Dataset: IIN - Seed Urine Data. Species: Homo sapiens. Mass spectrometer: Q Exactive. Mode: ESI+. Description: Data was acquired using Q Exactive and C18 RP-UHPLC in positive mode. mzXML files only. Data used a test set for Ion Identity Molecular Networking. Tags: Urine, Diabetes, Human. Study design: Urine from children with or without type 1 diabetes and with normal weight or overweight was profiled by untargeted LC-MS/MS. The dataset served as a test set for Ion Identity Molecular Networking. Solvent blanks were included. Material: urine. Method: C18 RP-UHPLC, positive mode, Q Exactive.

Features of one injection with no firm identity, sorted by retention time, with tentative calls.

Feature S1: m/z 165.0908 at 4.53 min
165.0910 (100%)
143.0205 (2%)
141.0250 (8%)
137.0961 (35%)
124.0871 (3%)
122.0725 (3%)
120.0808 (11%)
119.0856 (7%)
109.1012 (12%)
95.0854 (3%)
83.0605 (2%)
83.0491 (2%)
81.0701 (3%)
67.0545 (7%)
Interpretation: Mass differences fit CO to 137.0961, CH2O2 to 119.0856. Low-mass fragments fit 137.0961 C9H13O+, 124.0871 C6H10N3+, 120.0808 C8H10N+, 119.0856 C9H11+, 109.1012 C8H13+, 95.0854 C7H11+, 83.0491 C5H7O+, 81.0701 C6H9+, 67.0545 C5H7+. Commonly read as 120.0808 (phenylalanine immonium), though other structures fit. No confident formula. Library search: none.

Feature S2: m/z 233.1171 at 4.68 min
233.1156 (45%) [C14H17O3+ precursor]
205.1224 (90%) [C13H17O2+ (CO lost)]
189.1281 (8%) [C13H17O+ (CO2 lost)]
187.1121 (38%) [C13H15O+ (CH2O2 lost)]
177.1279 (8%) [C12H17O+ (C2O2 lost)]
168.9461 (100%)
161.1327 (22%) [C12H17+ (C2O3 lost)]
159.1174 (9%) [C12H15+ (C2H2O3 lost)]
150.9356 (24%)
135.0804 (10%) [C9H11O+ (C5H6O2 lost)]
133.1010 (7%) [C10H13+]
119.0859 (10%) [C9H11+]
83.0215 (20%)
61.0399 (7%)
Interpretation: Ion formula C14H17O3+; adduct and structure open. A better scan would help confirm this.

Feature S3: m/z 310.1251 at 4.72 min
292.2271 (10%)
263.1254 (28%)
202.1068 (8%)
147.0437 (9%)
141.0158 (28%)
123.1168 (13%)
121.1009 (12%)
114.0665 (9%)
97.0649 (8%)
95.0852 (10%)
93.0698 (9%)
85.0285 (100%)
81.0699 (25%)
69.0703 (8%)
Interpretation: Low-mass fragments fit 123.1168 C9H15+, 121.1009 C9H13+, 97.0649 C6H9O+, 95.0852 C7H11+, 93.0698 C7H9+, 85.0285 C4H5O2+, 81.0699 C6H9+, 69.0703 C5H9+. No confident formula. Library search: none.
